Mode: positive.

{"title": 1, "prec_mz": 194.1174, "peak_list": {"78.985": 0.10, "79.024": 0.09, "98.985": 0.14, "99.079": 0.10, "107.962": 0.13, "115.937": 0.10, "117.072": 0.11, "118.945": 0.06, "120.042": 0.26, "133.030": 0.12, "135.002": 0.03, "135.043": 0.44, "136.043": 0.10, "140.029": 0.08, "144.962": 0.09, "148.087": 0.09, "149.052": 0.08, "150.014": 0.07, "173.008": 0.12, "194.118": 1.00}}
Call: Tentative composition C11H16NO2+. Retention time: 75 s.

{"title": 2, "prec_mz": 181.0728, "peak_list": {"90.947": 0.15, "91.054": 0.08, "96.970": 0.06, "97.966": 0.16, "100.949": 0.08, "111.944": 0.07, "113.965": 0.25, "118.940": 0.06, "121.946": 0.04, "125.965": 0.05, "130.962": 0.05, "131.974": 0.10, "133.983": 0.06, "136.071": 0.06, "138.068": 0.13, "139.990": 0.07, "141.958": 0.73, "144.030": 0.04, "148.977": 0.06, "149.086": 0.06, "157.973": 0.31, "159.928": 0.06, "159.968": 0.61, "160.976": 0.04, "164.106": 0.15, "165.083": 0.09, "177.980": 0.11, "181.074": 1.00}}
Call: Losses from the precursor: HNCO to 138.068. Low-mass fragments fit 91.054 C7H7+. No formula scored well. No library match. Retention time: 76 s.

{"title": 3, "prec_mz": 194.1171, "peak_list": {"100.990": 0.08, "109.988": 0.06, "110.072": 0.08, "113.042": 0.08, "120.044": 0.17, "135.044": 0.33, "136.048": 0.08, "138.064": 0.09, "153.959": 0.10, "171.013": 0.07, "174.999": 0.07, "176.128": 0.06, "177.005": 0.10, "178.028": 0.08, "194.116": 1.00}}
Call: Likely formula C11H15NO2 ([M+H]+, ion C11H16NO2+). Retention time: 76 s.

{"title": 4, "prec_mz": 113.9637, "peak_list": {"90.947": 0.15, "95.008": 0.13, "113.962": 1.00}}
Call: Probably not a sample metabolite as such: iron adduct ion, FeC2H4NO+. This scan alone may not settle the call. Retention time: 76 s.

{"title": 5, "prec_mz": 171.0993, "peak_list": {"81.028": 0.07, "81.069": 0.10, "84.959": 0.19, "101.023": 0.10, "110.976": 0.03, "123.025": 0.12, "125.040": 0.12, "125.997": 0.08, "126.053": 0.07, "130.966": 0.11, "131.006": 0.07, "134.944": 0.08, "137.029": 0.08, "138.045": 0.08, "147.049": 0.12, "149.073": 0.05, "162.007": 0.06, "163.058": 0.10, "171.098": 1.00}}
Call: Low-mass fragments fit 81.069 C6H9+. No formula scored well. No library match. Retention time: 77 s.

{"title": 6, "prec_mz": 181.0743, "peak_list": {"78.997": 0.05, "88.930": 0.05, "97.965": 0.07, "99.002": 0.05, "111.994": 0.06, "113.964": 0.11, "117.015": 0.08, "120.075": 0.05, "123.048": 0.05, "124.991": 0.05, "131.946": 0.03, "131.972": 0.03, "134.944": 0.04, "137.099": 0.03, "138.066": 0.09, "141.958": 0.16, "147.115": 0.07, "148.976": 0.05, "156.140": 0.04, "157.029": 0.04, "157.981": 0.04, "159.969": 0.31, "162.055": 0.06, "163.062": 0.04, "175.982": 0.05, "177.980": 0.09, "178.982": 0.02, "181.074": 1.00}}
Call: Reads as inorganic or metal-containing ion. This scan alone may not settle the call. Retention time: 77 s.

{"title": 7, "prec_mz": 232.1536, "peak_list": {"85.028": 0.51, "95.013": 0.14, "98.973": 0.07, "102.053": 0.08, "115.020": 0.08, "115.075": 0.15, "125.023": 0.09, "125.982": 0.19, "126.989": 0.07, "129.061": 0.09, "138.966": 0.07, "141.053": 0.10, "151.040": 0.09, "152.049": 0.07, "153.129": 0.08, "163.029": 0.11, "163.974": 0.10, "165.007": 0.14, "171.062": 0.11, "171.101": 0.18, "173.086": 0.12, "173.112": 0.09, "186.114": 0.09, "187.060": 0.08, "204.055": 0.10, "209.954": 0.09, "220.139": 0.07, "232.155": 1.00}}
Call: Ion formula C11H22NO4+; adduct and structure open. This scan alone may not settle the call. Retention time: 77 s.

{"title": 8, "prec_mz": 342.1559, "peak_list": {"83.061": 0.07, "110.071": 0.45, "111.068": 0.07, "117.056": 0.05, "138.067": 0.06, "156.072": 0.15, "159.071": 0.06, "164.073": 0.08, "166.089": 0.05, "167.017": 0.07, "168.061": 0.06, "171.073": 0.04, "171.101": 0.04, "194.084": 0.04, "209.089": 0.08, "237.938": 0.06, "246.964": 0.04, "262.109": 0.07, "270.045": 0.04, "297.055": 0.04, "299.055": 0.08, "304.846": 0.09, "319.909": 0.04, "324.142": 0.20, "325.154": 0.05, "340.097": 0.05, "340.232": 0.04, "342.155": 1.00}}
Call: Ion formula C17H20N5O3+; adduct and structure open. Retention time: 78 s.

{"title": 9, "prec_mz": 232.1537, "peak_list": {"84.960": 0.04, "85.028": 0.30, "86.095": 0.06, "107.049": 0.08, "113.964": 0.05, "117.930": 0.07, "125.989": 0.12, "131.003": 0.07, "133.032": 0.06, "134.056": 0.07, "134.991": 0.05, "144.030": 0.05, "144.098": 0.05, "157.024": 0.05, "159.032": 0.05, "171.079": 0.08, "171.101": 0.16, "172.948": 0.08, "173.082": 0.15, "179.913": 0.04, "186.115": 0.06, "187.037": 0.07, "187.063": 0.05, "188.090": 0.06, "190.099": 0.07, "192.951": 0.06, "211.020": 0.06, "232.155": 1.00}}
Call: Tentative composition C11H22NO4+. Retention time: 78 s.

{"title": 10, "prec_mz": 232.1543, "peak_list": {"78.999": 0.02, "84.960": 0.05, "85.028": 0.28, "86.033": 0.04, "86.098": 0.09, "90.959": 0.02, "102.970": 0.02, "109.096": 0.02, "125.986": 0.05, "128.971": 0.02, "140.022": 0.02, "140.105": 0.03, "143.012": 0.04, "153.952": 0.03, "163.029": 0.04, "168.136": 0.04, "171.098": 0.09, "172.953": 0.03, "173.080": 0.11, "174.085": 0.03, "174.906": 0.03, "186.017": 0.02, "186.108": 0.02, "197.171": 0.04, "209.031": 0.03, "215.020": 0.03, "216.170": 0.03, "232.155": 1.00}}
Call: Ion formula C11H22NO4+; adduct and structure open. Retention time: 80 s.

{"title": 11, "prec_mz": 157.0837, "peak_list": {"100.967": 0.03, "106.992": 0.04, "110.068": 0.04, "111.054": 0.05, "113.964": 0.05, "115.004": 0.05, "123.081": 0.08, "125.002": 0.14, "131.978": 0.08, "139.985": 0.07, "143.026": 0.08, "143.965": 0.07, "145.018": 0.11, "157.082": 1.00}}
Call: Tentative composition C6H14NaO3+. The call may need more than this one scan. Retention time: 80 s.

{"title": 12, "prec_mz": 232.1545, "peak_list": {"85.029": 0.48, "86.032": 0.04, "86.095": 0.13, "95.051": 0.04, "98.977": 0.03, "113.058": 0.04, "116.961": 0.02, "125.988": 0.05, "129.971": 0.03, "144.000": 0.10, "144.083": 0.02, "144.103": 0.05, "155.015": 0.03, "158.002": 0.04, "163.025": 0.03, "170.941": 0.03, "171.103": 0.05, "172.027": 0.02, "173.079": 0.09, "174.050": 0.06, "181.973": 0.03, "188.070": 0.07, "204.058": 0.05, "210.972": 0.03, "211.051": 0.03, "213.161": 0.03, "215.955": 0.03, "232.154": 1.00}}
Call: Ion formula C11H22NO4+; adduct and structure open. Retention time: 81 s.

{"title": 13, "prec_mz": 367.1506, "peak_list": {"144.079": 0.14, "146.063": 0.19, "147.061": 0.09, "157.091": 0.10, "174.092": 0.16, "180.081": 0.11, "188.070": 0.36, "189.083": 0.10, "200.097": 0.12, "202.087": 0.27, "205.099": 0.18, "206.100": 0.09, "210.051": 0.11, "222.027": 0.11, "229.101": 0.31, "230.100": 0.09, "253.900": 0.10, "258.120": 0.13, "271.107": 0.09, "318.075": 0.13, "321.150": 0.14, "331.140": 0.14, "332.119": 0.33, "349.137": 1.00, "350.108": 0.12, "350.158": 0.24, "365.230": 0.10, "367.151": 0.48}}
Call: Tentative composition C17H23N2O7+. This scan alone may not settle the call. Retention time: 81 s.

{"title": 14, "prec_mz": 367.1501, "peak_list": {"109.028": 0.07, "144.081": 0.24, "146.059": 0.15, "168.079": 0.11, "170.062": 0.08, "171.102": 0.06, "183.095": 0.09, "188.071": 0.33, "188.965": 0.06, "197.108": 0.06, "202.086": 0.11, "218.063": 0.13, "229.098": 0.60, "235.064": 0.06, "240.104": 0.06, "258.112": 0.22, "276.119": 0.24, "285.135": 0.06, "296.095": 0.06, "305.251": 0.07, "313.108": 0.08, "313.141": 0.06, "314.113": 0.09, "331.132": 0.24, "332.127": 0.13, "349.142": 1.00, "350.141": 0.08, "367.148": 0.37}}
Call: Likely formula C17H22N2O7 ([M+H]+, ion C17H23N2O7+). This scan alone may not settle the call. Retention time: 82 s.
Assigned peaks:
  109.028 = C6H5O2+
  144.081 = C10H10N+
  146.059 = C9H8NO+
  168.079 = C9H12O3+•
  188.071 = C11H10NO2+
  202.086 = C12H12NO2+
  229.098 = C13H13N2O2+
  258.112 = C15H16NO3+
  367.148 = C17H23N2O7+ (precursor)
Candidates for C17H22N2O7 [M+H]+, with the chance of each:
  O=C(O)C(Cc1c[nH]c2ccccc12)NCC(=O)C(O)C(O)C(O)CO (0.04)
  N-(1-Deoxy-1-fructosyl)tryptophan, O=C(O)C(Cc1c[nH]c2ccccc12)NCC1(O)OC(CO)C(O)C1O (0.03)
  O=C(O)C(Cc1c[nH]c2ccccc12)NC1(CO)OC(CO)C(O)C1O (0.03)
  none of these (0.90)

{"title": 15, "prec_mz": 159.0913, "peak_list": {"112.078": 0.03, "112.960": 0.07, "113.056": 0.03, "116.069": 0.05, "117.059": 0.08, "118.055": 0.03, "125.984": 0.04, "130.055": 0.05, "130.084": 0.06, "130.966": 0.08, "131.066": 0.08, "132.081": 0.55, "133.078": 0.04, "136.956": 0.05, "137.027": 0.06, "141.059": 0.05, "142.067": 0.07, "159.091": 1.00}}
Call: Likely formula C10H10N2 ([M+H]+, ion C10H11N2+). Retention time: 85 s.
Assigned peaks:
  132.081 = C9H10N+ loss of HCN
  159.091 = C10H11N2+ (precursor)

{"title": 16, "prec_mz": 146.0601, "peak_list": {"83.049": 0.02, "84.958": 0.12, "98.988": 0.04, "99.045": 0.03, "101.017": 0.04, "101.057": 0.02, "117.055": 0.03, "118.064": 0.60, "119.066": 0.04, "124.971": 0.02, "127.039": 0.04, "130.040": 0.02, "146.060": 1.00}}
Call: Ion formula C9H8NO+; adduct and structure open. This scan alone may not settle the call. Retention time: 86 s.

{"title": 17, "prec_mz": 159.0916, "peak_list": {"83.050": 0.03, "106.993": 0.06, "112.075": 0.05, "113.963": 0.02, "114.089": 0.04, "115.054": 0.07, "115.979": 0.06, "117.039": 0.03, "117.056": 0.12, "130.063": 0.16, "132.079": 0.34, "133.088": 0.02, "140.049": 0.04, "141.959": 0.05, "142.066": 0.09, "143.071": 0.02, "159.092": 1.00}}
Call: Ion formula C10H11N2+; adduct and structure open. This scan alone may not settle the call. Retention time: 86 s.

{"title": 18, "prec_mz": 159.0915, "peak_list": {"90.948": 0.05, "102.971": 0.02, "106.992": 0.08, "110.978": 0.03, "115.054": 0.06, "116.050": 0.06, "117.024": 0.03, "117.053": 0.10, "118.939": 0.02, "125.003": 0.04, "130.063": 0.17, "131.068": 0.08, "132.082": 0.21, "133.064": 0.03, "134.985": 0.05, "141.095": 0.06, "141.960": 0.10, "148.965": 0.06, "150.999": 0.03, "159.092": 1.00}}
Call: Likely formula C10H10N2 ([M+H]+, ion C10H11N2+). Retention time: 87 s.

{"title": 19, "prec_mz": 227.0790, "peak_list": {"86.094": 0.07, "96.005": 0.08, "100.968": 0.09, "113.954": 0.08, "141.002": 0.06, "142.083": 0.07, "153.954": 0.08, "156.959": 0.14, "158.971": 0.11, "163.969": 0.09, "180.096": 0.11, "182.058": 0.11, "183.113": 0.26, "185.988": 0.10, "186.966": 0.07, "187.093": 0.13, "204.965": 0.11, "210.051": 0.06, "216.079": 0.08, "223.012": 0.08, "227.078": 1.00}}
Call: Tentative composition C11H12N2NaO2+. This ion alone may not settle the call. Retention time: 87 s.

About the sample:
Species: Homo sapiens
Mass spectrometer: maXis 4G
Preparation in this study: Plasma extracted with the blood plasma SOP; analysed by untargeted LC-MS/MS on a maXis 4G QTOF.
Clinical group: liver cirrhosis
Material: blood plasma
Project: Nobel twin study blood plasma
